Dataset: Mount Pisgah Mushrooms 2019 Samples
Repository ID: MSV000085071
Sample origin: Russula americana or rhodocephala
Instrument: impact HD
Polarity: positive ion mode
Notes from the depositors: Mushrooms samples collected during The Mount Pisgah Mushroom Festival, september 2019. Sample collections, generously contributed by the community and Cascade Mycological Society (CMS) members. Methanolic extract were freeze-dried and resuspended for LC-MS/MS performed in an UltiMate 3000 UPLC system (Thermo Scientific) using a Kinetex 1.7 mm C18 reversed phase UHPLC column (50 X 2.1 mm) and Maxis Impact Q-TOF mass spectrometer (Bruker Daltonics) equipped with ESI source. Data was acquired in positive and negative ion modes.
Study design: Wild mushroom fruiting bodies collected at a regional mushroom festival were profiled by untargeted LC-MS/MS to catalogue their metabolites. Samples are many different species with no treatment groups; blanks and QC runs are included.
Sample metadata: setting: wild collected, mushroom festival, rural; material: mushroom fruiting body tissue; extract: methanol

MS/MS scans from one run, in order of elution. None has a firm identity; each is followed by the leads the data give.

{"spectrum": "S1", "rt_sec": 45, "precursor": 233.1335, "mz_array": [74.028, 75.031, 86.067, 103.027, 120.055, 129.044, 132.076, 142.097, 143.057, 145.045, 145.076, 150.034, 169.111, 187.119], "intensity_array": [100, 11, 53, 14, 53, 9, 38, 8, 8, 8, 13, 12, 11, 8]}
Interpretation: Not annotated.

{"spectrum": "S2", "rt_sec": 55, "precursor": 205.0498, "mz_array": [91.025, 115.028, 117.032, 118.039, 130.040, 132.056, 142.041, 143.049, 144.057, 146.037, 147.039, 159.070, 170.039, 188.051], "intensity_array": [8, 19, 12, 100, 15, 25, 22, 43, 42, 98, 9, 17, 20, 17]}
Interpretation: Best ion formula, uncertain: C11H9O4+.
Fragment ions: m/z 132.056 C9H8O+• | m/z 142.041 C10H6O+• | m/z 143.049 C10H7O+ (loss of CH2O3) | m/z 144.057 C10H8O+• | m/z 146.037 C9H6O2+•

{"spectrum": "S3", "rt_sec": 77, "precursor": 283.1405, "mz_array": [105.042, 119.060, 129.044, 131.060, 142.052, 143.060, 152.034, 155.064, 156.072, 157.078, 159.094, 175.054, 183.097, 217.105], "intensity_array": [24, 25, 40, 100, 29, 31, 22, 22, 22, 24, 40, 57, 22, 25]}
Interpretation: By mass alone: 143.060 C9H7N2+, 131.060 C8H7N2+, 129.044 C8H5N2+, 119.060 C7H7N2+.

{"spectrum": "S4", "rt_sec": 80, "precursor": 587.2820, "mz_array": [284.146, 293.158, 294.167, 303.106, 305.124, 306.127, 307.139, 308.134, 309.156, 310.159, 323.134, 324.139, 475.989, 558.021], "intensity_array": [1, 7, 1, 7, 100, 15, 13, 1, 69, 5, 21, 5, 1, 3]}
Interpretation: Tentative formulas, best first: C27H43N2O12+ (89% of fragment height).

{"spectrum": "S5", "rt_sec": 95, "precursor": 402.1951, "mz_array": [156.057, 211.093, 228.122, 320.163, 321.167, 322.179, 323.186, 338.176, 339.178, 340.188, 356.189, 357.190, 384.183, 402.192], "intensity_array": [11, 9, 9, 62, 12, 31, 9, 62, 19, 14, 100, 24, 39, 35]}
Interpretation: Mass differences fit H2O to 384.183, CH2O2 to 356.189.

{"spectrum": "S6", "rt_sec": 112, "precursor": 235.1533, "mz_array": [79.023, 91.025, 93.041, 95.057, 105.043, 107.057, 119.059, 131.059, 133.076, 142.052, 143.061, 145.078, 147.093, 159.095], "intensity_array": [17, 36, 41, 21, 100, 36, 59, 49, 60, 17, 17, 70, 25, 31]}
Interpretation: Not annotated.

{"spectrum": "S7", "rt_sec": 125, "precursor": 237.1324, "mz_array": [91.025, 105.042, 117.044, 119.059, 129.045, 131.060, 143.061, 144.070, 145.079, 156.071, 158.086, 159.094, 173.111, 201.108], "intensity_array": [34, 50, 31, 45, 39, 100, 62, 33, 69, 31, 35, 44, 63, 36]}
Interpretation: By mass alone: 117.044 C7H5N2+.

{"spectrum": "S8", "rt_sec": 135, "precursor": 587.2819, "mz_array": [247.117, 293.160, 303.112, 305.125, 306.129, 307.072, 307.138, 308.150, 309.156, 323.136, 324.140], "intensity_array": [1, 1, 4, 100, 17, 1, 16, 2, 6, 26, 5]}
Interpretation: Tentative formulas, best first: C27H43N2O12+ (100% of fragment height).

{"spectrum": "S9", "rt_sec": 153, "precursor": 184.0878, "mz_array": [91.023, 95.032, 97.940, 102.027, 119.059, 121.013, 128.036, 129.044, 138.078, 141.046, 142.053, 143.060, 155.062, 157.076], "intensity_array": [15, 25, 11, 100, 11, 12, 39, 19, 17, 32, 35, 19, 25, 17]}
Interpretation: Mass differences fit HCN to 157.076. By mass alone: 157.076 C10H9N2+, 143.060 C9H7N2+, 129.044 C8H5N2+.

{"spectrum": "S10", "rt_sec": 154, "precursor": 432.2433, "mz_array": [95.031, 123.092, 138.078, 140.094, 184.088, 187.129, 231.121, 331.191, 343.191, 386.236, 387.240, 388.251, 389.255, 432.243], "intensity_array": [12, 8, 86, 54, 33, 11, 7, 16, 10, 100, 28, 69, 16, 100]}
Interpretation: Mass differences fit CO2 to 388.251, CH2O2 to 386.236. By mass alone: 123.092 C7H11N2+.

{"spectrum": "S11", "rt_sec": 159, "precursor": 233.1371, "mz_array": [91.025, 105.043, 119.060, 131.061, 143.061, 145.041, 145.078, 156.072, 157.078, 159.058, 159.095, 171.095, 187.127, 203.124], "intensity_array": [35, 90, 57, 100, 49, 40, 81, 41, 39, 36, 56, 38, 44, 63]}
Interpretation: By mass alone: 119.060 C7H7N2+.

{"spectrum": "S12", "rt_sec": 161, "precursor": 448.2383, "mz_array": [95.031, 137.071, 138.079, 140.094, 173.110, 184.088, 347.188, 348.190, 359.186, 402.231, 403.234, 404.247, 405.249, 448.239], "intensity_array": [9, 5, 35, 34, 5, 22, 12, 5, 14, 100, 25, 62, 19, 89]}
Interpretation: Mass differences fit CO2 to 404.247, CH2O2 to 402.231. By mass alone: 137.071 C7H9N2O+.

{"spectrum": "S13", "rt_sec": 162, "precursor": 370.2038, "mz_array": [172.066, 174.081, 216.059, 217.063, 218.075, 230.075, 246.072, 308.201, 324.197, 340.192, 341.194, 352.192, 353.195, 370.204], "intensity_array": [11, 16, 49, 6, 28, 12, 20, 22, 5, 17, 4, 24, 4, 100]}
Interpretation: Mass differences fit H2O to 352.192, CH2O to 340.192, CH2O2 to 324.197.

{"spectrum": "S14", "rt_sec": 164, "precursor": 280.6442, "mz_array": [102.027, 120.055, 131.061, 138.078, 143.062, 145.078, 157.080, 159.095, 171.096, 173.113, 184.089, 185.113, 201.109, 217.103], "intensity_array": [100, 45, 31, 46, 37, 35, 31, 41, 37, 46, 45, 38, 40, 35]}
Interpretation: Not annotated.

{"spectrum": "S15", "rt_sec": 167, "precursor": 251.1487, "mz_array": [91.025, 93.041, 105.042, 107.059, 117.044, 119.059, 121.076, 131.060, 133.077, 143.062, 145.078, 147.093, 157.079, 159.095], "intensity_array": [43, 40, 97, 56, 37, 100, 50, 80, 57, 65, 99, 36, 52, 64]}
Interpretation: By mass alone: 131.060 C8H7N2+, 121.076 C7H9N2+, 117.044 C7H5N2+.
